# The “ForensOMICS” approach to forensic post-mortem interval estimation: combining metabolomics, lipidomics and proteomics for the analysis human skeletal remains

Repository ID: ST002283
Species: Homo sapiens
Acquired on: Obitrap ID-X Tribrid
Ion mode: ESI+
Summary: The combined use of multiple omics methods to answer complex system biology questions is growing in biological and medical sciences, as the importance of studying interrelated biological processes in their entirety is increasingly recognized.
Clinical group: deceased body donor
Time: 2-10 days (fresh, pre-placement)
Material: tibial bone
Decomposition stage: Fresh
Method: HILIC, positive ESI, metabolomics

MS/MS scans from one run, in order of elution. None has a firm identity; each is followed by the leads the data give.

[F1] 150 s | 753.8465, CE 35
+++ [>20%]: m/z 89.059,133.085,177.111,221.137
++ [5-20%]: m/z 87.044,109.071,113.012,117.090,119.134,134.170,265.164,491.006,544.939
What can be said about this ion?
Likely multiply charged ion. Another ion of the same compound would help confirm this. The spectrum may be mixed.

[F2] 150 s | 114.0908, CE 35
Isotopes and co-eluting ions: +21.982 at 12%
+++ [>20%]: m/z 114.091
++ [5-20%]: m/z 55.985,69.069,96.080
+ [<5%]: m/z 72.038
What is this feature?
Ion formula C6H12NO+; adduct and structure open.
Fragment ions: 69.069 = C5H9+ (loss of CH3NO); 96.080 = C6H10N+ (loss of H2O); 114.091 = precursor
Candidates, with the chance of each: 0.30 Aminocaproic acid, NCCCCCC(=O)O as [M+H-H2O]+; 0.07 Caprolactam, OC1=NCCCCC1 as [M+H]+; 0.05 Cyclohexanone oxime, ON=C1CCCCC1 as [M+H]+; 0.58 not listed

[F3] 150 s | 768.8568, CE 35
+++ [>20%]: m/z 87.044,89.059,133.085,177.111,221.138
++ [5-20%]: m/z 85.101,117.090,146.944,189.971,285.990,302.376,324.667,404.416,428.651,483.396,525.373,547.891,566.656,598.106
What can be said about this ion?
Unknown. The spectrum may be mixed.
